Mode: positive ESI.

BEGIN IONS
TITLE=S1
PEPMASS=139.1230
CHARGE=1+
55.0550 18 C4H7+ (loss of C4H8N2)
56.9656 164
70.0659 87 C4H8N+ (loss of C4H7N)
70.9425 20
72.0815 36 C4H10N+ (loss of C4H5N)
72.9378 68
74.0971 258 C4H12N+ (loss of C4H3N)
81.0341 22
81.0705 19 C6H9+ (loss of C2H6N2)
90.9481 19
91.8871 27
93.0702 27 C7H9+ (loss of CH6N2)
95.0860 36 C7H11+ (loss of CH4N2)
96.0812 21 C6H10N+ (loss of C2H5N)
97.0652 57
97.0764 76 C5H9N2+ (loss of C3H6)
97.9919 20
98.0969 123 C6H12N+ (loss of C2H3N)
98.9617 24
98.9847 37
100.0249 21
111.0920 54 C6H11N2+ (loss of C2H4)
111.9686 73
112.0998 27
112.9672 24
113.9640 120
114.0891 16
116.9665 28
116.9720 62
121.0398 14
121.1014 28
124.1124 26
125.1076 32 C7H13N2+ (loss of CH2)
129.9793 17
131.9743 22
139.1230 999 C8H15N2+ precursor
END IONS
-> The ion is C8H15N2+. A better scan would help confirm this. RT 221 s.

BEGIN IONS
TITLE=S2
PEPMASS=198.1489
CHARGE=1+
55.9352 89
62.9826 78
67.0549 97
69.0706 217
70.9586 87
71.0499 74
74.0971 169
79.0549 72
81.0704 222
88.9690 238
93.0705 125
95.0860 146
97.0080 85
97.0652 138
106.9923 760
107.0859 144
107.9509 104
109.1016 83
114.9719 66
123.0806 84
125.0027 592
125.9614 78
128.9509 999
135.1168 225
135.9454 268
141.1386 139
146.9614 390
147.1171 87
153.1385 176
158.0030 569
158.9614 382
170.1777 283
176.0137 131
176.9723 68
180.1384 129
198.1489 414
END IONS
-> The ion is C11H20NO2+. A better scan would help confirm this. Some main peaks are unassigned, so the spectrum may be mixed. RT 222 s.

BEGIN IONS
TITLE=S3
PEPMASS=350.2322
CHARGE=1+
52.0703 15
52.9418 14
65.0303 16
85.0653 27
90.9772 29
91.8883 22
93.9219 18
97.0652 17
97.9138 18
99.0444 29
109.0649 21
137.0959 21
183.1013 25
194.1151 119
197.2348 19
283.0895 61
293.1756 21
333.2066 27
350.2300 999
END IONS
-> Losses from the precursor: NH3 to 333.2066. Low-mass fragments fit 109.0649 C7H9O+, 99.0444 C5H7O2+, 97.0652 C6H9O+, 85.0653 C5H9O+. RT 223 s.

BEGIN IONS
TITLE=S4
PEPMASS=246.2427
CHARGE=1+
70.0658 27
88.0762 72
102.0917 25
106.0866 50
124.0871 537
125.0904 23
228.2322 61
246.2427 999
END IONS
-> The ion is C14H32NO2+. RT 224 s.

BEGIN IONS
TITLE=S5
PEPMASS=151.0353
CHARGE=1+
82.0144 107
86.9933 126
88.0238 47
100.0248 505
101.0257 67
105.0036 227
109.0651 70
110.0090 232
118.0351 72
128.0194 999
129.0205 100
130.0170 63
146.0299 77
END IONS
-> Probably not a sample metabolite as such: magnesium adduct ion, MgC5H7N2O2+. RT 227 s.

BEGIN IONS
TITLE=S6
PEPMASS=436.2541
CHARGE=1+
55.0550 134 C4H7+
57.0344 43 C3H5O+
69.0342 45 C4H5O+
69.0706 60 C5H9+
83.0861 433 C6H11+
84.0896 40
93.0704 70 C7H9+
97.1017 301 C7H13+
107.0860 54 C8H11+
111.0808 272 C7H11O+
125.0963 476 C8H13O+
129.0912 65 C7H13O2+
135.0806 48 C9H11O+
157.0860 320 C8H13O3+
171.1019 182 C9H15O3+
175.0964 437 C8H15O4+
189.1121 469 C9H17O4+
190.1159 62
213.1121 644 C11H17O4+
214.1156 97
227.1278 798 C12H19O4+
228.1312 95
231.1227 946 C11H19O5+
232.1264 111
245.1383 999 C12H21O5+
246.1427 99
383.2061 199 C20H31O7+ (loss of 2 H2O + NH3)
401.2169 434 C20H33O8+ (loss of H2O + NH3)
402.2205 112
END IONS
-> Best ion formula, uncertain: C20H38NO9+. RT 228 s.

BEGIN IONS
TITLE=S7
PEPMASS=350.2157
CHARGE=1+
57.0343 679 C3H5O+
79.0547 530 C6H7+
90.9771 611
91.8887 549
99.0445 999 C5H7O2+
111.0808 864 C7H11O+
121.1016 824 C9H13+
125.0962 633 C8H13O+
139.0751 569 C8H11O2+
169.9626 511
194.1150 814
238.9056 495
241.2622 487
273.1823 545
278.8508 586
END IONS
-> Best ion formula, uncertain: C20H32NO2S+. A better scan would help confirm this. RT 229 s.

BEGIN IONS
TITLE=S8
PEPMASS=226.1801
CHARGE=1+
55.0550 45 C4H7+
67.0549 100 C5H7+
69.0705 114 C5H9+
81.0704 139 C6H9+
83.0861 174 C6H11+
84.9603 90
90.9772 999
93.0704 88 C7H9+
95.0860 111 C7H11+
97.0652 46 C6H9O+
97.1017 97 C7H13+
107.0858 150 C8H11+
109.1016 133 C8H13+
121.1014 160 C9H13+
123.0807 110 C8H11O+
125.0964 63 C8H13O+
128.9509 47
131.0859 57 C10H11+ (loss of C3H13NO2)
133.1012 45 C10H13+ (loss of C3H11NO2)
143.9971 110
149.0600 46
149.1326 89 C11H17+ (loss of C2H7NO2)
151.1117 79 C10H15O+ (loss of C3H9NO)
158.9640 94
161.9696 63
162.0074 147
163.1481 108 C12H19+ (loss of CH5NO2)
163.9402 83
169.0861 54
173.1324 91 C13H17+ (loss of 2 H2O + NH3)
180.1746 203 C12H22N+ (loss of CH2O2)
181.1586 49 C12H21O+ (loss of CH3NO)
184.2059 63
208.1698 56 C13H22NO+ (loss of H2O)
209.1536 241 C13H21O2+ (loss of NH3)
226.1799 308 C13H24NO2+ precursor
END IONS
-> Best ion formula, uncertain: C13H24NO2+. RT 230 s.

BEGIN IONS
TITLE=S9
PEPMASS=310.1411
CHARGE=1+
55.0550 56 C4H7+
67.0550 74 C5H7+
74.0971 999 C4H12N+
81.0705 106 C6H9+
83.0861 107 C6H11+
93.0704 107 C7H9+
95.0860 180 C7H11+
97.1017 72 C7H13+
98.0968 121 C6H12N+
99.0444 94 C5H7O2+
99.0808 77 C6H11O+
105.0704 52 C8H9+
107.0858 94 C8H11+
109.1016 141 C8H13+
111.0808 60 C7H11O+
119.0858 84 C9H11+
121.1015 97 C9H13+
122.0965 45 C8H12N+
123.0808 134 C8H11O+
125.0964 113 C8H13O+
133.1010 81 C10H13+
135.1169 53 C10H15+
137.0959 71 C9H13O+
139.0759 55 C8H11O2+
139.1118 62 C9H15O+
140.1069 270 C8H14NO+
141.0911 65 C8H13O2+
149.1331 50 C11H17+
151.1116 72 C10H15O+
153.0913 44 C9H13O2+
164.9206 50
177.1272 56 C12H17O+
273.1852 99
275.2013 86
291.1953 64
293.2111 172
END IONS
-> Best ion formula, uncertain: C14H25KNO4+. This ion alone may not settle the call. RT 234 s.

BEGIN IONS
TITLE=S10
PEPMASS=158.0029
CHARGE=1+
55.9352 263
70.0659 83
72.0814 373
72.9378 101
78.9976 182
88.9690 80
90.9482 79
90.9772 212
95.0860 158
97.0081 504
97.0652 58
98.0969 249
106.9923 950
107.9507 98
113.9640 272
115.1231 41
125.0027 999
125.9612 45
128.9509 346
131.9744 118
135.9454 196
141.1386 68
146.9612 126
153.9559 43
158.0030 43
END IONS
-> Not annotated. RT 236 s.

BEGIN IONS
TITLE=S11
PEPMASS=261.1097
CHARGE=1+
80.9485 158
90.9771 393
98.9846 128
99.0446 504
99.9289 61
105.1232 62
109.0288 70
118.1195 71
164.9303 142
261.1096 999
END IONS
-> Reads as inorganic or metal-containing ion. RT 237 s.

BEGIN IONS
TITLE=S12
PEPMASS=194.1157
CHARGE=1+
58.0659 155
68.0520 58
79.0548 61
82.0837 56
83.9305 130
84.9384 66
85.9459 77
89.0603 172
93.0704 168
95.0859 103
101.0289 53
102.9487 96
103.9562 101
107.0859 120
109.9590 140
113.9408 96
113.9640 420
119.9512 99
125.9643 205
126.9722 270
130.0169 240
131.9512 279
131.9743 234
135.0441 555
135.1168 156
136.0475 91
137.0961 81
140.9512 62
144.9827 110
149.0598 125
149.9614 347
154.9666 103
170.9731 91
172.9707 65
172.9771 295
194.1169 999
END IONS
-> Reads as inorganic or metal-containing ion. A better scan would help confirm this. RT 237 s.

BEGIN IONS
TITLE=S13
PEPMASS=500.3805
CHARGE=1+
57.0343 68 C3H5O+
59.0499 999 C3H7O+
60.0534 40
117.0913 199 C6H13O2+
118.0947 41
175.1327 120 C9H19O3+
191.1438 41 C13H19O+
END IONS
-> [M+NH4]+ of C24H50O9; best candidate, uncertain: PPG (8), CC(O)COC(C)COC(C)COC(C)COC(C)COC(C)COC(C)COC(C)CO. Likely class: Organooxygen compounds. RT 238 s.
Chance of each structure for C24H50O9 [M+NH4]+: PPG (8), CC(O)COC(C)COC(C)COC(C)COC(C)COC(C)COC(C)COC(C)CO (69%); CC(O)COC(C)COC(C)COC(C)COCC(C)OCC(C)OCC(C)OCC(C)O (6%); not listed (25%)

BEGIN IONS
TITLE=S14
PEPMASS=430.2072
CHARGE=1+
89.0602 202 C4H9O2+
90.9771 111
105.0339 74 C7H5O+
105.0702 45 C8H9+
113.0600 57 C6H9O2+
115.0393 121 C5H7O3+
117.0702 78 C9H9+
121.0650 47 C8H9O+
131.0855 69 C10H11+
133.1014 122 C10H13+
142.0778 49
149.0597 884 C9H9O2+
150.0628 114
158.9640 67
175.1117 354 C12H15O+
193.0856 109 C11H13O3+
203.0919 46 C9H15O5+
235.1328 999 C14H19O3+
247.1173 49 C11H19O6+
295.1539 86 C16H23O5+
END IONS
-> C20H32NO9+; most likely C20H28O9 as [M+NH4]+. No structure assigned. Likely class: Benzene and substituted derivatives. A better scan would help confirm this. RT 240 s.
Chance of each structure for C20H28O9 [M+NH4]+: O=C(CCCC(=O)OCCOCCOC(=O)c1ccccc1)OCCOCCO (in silico) (11%); not listed (89%)

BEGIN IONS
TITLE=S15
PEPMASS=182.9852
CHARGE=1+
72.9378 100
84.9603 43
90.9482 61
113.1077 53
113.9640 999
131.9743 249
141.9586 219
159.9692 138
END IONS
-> Reads as inorganic or metal-containing ion. RT 243 s.

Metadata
Organism: Homo sapiens
Mass spectrometer: Q Exactive
Study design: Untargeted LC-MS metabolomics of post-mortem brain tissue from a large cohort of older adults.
Sample metadata: material: brain tissue
Title: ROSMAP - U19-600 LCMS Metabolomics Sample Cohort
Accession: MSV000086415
